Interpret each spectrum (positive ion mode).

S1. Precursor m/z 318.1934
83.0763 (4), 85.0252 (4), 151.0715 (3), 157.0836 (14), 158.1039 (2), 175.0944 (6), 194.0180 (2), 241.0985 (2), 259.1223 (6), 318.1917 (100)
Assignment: Ion formula probably C15H28NO6+. This scan alone may not settle the call. RT 2.3 min.

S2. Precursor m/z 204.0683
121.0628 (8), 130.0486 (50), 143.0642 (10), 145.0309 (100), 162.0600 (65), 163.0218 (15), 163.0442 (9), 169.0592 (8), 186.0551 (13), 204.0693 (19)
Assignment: Reads as calcium adduct ion (CaC8H15NONa+). Estimated probability 0.53. RT 2.3 min.

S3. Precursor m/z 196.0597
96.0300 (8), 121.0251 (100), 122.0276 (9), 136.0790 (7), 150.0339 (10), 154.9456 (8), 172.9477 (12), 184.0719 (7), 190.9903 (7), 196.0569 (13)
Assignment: Ion formula C9H10NO4+; adduct and structure open. This scan alone may not settle the call. Much of the strong signal is not assigned to this ion. RT 1.2 min.

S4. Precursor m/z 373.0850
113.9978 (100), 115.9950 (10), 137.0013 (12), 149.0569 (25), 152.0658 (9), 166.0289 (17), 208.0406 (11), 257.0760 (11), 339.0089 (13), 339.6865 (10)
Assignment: Ion formula C18H17N2O5S+; adduct and structure open. Another ion of the same compound would help confirm this. RT 2.2 min.

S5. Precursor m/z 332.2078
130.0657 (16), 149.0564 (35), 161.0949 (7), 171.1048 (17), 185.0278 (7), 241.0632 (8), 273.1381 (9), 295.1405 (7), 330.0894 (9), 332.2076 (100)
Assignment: Ion formula probably C16H30NO6+. This scan alone may not settle the call. RT 2.5 min.

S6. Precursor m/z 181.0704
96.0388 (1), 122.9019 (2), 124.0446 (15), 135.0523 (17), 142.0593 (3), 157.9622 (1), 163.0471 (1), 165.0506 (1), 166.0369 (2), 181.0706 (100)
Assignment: Ion formula C7H9N4O2+; adduct and structure open. This scan alone may not settle the call. RT 1.6 min.

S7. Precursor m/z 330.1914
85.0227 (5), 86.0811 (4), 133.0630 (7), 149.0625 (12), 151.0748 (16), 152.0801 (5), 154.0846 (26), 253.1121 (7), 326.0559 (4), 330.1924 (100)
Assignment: Ion formula probably C16H28NO6+. This spectrum alone may not be enough to confirm it. RT 2.4 min.

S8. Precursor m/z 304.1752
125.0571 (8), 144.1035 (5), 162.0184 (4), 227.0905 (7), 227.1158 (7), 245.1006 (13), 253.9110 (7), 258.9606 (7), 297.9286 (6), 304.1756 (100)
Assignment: Ion formula probably C14H26NO6+. This scan alone may not settle the call. RT 1.9 min.

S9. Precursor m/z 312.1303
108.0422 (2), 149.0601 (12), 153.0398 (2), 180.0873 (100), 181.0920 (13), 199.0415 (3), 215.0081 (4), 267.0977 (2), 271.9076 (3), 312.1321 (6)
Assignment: [M+H]+ of C12H17N5O5; a weak lead is N2,N2-Dimethylguanosine, CN(C)c1nc2c(ncn2C2OC(CO)C(O)C2O)c(=O)[nH]1 or something close to it. Estimated probability 0.54. RT 1.2 min.
Peak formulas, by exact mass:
- 312.1321 precursor
- 180.0873 C7H10N5O+
- 149.0601 C9H9O2+
Structure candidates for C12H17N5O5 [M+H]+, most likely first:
- N2,N2-Dimethylguanosine, CN(C)c1nc2c(ncn2C2OC(CO)C(O)C2O)c(=O)[nH]1, p=0.48
- not listed, p=0.52

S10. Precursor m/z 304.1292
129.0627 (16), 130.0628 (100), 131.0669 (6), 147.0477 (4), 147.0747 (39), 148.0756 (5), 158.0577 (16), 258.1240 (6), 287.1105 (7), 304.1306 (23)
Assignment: Tentatively indol-3-ylacetylglutamine, NC(=O)CCC(NC(=O)Cc1c[nH]c2ccccc12)C(=O)O (C15H17N3O4, [M+H]+). Class: Carboxylic acids and derivatives. Estimated probability 0.62. RT 2.4 min.
Peak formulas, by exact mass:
- 304.1306 precursor
- 258.1240 C14H16N3O2+ (loss of CH2O2)
- 158.0577 C10H8NO+
- 147.0747 C5H11N2O3+
- 130.0628 C9H8N+
Structure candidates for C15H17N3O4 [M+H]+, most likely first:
- indol-3-ylacetylglutamine, NC(=O)CCC(NC(=O)Cc1c[nH]c2ccccc12)C(=O)O, p=0.62
- NC(=O)CCC(NC(=O)Cc1cc2ccccc2[nH]1)C(=O)O, p=0.05
- not listed, p=0.33

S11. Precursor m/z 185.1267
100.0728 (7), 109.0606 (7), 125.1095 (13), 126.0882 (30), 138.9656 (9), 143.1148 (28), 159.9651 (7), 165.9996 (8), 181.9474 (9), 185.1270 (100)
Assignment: Ion formula C9H17N2O2+; adduct and structure open. This scan alone may not settle the call. RT 1.2 min.

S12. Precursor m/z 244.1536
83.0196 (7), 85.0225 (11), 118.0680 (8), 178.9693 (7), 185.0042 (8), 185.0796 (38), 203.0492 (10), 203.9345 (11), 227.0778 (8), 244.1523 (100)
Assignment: Ion formula C12H22NO4+; adduct and structure open. This scan alone may not settle the call. RT 2.0 min.

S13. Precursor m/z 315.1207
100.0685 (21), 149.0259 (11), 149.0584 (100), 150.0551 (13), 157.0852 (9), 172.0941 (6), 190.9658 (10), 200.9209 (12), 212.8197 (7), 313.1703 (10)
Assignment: Likely Diethylene glycol dibenzoate, O=C(OCCOCCOC(=O)c1ccccc1)c1ccccc1 (C18H18O5, [M+H]+). This scan alone may not settle the call. Estimated probability 0.83. RT 1.7 min.
Peak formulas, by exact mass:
- 157.0852 C8H13O3+
- 149.0584 C9H9O2+ (piece *CCOC(=O)c1ccccc1)
Structure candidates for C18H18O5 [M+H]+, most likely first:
- Diethylene glycol dibenzoate, O=C(OCCOCCOC(=O)c1ccccc1)c1ccccc1, p=0.83
- not listed, p=0.17

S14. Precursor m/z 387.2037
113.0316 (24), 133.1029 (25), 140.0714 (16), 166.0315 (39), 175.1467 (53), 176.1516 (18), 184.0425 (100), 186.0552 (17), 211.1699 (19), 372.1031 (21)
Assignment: Mass differences fit C6H8O6 to 211.1699. By mass alone: 140.0714 C7H10NO2+. No confident formula. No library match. RT 2.6 min.

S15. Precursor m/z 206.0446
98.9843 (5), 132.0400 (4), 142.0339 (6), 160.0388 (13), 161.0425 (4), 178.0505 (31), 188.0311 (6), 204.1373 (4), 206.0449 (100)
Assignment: Ion C10H8NO4+, likely [M+H]+ of C10H7NO4; structure open. Estimated probability 0.78. RT 1.8 min.
Peak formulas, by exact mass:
- 206.0449 precursor
- 178.0505 C9H8NO3+ (loss of CO)
- 160.0388 C9H6NO2+ (loss of CH2O2)
Structure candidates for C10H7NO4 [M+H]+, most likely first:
- xanthurenic acid, O=C(O)c1cc(O)c2cccc(O)c2n1, p=0.25
- 6-hydroxykynurenic acid, O=C(O)c1cc(=O)c2cc(O)ccc2[nH]1, p=0.05
- not listed, p=0.70

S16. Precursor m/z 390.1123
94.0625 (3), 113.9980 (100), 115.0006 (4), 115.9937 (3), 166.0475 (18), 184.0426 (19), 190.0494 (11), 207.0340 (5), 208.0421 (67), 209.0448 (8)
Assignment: Ion formula C18H20N3O5S+; adduct and structure open. Class: Lactams. Estimated probability 1.00. RT 2.2 min.
Peak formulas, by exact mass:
- 208.0421 C10H10NO2S+
- 190.0494 C10H8NO3+
- 184.0426 C8H10NO2S+
- 166.0475 C8H8NO3+

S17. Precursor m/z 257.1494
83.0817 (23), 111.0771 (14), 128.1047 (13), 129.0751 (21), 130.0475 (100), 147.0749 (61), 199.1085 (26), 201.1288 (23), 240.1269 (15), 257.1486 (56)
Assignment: Ion C12H21N2O4+, likely [M+H]+ of C12H20N2O4; structure open. RT 2.5 min.

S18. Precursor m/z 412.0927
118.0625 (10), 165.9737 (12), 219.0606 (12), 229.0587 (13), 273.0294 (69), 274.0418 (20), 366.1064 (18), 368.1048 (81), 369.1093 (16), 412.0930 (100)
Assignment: [M+Na]+ of C18H19N3O5S; a weak lead is cefprozil, CC=CC1=C(C(=O)O)N2C(=O)C(NC(=O)C(N)c3ccc(O)cc3)C2SC1 or something close to it. Another ion of the same compound would help confirm this. Estimated probability 0.64. RT 2.6 min.
Peak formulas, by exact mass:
- 412.0930 precursor
- 368.1048 C17H19N3NaO3S+ (loss of CO2)
- 366.1064 C17H17N3NaO5+ (loss of CH2S)
- 219.0606 C10H12NaO4+
- 165.9737 C4HNNaO5+
- 118.0625 C6H9NNa+

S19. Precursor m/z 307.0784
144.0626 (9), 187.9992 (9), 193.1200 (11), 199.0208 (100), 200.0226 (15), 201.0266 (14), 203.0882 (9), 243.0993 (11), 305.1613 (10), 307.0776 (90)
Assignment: [M+Na]+ of C13H16O7; a weak lead is P-cresol glucuronide, Cc1ccc(OC2OC(C(=O)O)C(O)C(O)C2O)cc1 or something close to it. Class: Organooxygen compounds. This scan alone may not settle the call. Estimated probability 0.65. RT 2.5 min.
Structure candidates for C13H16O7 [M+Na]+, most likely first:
- P-cresol glucuronide, Cc1ccc(OC2OC(C(=O)O)C(O)C(O)C2O)cc1, p=0.30
- 3,4,5-trihydroxy-6-(3-methylphenoxy)oxane-2-carboxylic acid, Cc1cccc(OC2OC(C(=O)O)C(O)C(O)C2O)c1 (in silico), p=0.05
- not listed, p=0.65

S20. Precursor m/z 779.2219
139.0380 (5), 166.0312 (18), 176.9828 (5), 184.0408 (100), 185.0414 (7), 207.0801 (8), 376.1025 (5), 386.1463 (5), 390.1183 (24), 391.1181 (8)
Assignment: Ion formula probably C36H39N6O10S2+. Estimated probability 0.82. RT 2.7 min.
Peak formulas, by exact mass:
- 184.0408 C8H10NO2S+
- 166.0312 C8H8NOS+
- 139.0380 C7H7O3+
Structure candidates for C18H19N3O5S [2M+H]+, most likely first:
- cefprozil, CC=CC1=C(C(=O)O)N2C(=O)C(NC(=O)C(N)c3ccc(O)cc3)C2SC1, p=0.30
- not listed, p=0.70

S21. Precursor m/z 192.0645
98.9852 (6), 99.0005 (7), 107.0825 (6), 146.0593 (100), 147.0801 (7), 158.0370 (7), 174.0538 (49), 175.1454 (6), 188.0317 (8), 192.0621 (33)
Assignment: Likely (2-oxo-2,3-dihydro-1H-indol-3-yl)acetic acid, O=C(O)CC1C(O)=Nc2ccccc21 (C10H9NO3, [M+H]+). Class: Indoles and derivatives. Estimated probability 0.75. RT 2.4 min.
Peak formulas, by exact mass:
- 174.0538 C10H8NO2+ (loss of H2O)
- 146.0593 C9H8NO+ (loss of CH2O2)
Structure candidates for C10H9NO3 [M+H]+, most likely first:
- (2-oxo-2,3-dihydro-1H-indol-3-yl)acetic acid, O=C(O)CC1C(O)=Nc2ccccc21, p=0.75
- 4-hydroxy-1,2-dihydroquinoline-2-carboxylic acid, O=C(O)C1C=C(O)c2ccccc2N1, p=0.03
- not listed, p=0.22

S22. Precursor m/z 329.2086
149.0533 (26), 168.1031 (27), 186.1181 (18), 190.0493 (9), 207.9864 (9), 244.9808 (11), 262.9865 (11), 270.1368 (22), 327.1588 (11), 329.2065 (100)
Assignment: Ion formula probably C16H29N2O5+. This scan alone may not settle the call. RT 2.3 min.

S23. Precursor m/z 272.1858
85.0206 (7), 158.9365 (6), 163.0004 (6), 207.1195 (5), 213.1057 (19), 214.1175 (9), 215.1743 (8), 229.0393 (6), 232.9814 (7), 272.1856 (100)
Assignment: Ion formula C14H26NO4+; adduct and structure open. This scan alone may not settle the call. RT 2.6 min.

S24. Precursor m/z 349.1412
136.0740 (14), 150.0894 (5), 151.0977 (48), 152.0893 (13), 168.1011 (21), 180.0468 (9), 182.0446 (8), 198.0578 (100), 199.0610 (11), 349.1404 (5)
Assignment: Ion formula probably C20H22NaO4+. Another ion of the same compound would help confirm this. Much of the strong signal is not assigned to this ion. RT 2.7 min.

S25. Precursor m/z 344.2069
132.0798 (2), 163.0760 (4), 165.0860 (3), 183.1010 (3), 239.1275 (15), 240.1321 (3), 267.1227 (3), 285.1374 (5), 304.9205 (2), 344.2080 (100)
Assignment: Ion formula C17H30NO6+; adduct and structure open. This scan alone may not settle the call. RT 2.6 min.

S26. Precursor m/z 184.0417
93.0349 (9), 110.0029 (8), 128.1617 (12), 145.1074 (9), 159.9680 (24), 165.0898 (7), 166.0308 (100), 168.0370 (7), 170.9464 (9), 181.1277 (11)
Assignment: Ion C8H10NO2S+, likely [M+H]+ of C8H9NO2S; structure open. This scan alone may not settle the call. Estimated probability 0.75. RT 2.7 min.
Peak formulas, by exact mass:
- 166.0308 C8H8NOS+ (loss of H2O)

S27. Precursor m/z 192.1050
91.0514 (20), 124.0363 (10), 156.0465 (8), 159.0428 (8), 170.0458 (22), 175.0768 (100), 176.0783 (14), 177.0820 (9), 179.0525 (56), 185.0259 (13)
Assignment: Ion formula probably C8H18NO2S+. This scan alone may not settle the call. Much of the strong signal is not assigned to this ion. RT 2.2 min.

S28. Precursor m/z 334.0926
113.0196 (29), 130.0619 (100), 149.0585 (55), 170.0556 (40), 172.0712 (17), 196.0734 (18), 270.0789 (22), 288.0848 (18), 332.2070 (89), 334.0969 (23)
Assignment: Ion formula probably C16H16NO7+. This scan alone may not settle the call. RT 2.5 min.

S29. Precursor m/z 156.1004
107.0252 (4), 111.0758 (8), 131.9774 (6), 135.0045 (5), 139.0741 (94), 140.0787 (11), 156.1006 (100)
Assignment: Ion formula probably C8H14NO2+. Estimated probability 0.81. RT 2.3 min.
Peak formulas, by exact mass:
- 156.1006 precursor
- 139.0741 C8H11O2+ (loss of NH3)

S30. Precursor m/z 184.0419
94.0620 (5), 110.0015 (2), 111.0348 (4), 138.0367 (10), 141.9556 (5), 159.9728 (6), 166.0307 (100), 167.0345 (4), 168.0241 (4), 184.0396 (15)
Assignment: Ion formula probably C8H10NO2S+. Possibly formed in the source. Estimated probability 0.85. RT 2.2 min.
Peak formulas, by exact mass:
- 166.0307 C8H8NOS+ (loss of H2O)
- 138.0367 C7H8NS+ (loss of CH2O2)

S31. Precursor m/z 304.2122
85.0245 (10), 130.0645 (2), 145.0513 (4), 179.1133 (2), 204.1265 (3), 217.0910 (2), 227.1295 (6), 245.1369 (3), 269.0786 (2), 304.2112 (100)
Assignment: Ion formula C15H30NO5+; adduct and structure open. This scan alone may not settle the call. RT 2.6 min.

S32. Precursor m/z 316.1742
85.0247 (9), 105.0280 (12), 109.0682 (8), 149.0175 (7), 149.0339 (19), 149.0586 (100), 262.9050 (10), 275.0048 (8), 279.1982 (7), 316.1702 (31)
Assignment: Tentatively 2-[2-[2-(2-hydroxyethoxy)ethoxy]ethoxy]ethyl benzoate, O=C(OCCOCCOCCOCCO)c1ccccc1 (C15H22O6, [M+NH4]+). This scan alone may not settle the call. Estimated probability 0.68. RT 2.1 min.
Peak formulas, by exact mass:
- 149.0586 C9H9O2+
Structure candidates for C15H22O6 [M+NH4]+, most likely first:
- 2-[2-[2-(2-hydroxyethoxy)ethoxy]ethoxy]ethyl benzoate, O=C(OCCOCCOCCOCCO)c1ccccc1, p=0.68
- not listed, p=0.32

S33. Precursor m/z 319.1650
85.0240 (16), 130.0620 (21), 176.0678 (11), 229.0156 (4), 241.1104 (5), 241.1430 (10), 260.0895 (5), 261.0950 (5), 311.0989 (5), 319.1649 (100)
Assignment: Ion formula probably C17H23N2O4+. This scan alone may not settle the call. RT 2.5 min.

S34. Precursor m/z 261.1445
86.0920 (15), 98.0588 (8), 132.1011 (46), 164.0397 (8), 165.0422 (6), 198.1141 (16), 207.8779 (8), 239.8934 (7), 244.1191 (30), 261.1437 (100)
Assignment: [M+H]+ of C11H20N2O5; a weak lead is 2-[[(4S)-4-amino-4-carboxybutanoyl]amino]hexanoic acid, CCCCC(NC(=O)CCC(N)C(=O)O)C(=O)O or something close to it. Class: Carboxylic acids and derivatives. Estimated probability 0.53. RT 1.5 min.
Peak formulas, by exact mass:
- 261.1437 precursor
- 244.1191 C11H18NO5+ (loss of NH3)
- 132.1011 C6H14NO2+
- 98.0588 C5H8NO+

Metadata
Source: Homo sapiens
Instrument: maXis
Sample: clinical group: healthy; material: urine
Project: DrugMetabolism
Tags: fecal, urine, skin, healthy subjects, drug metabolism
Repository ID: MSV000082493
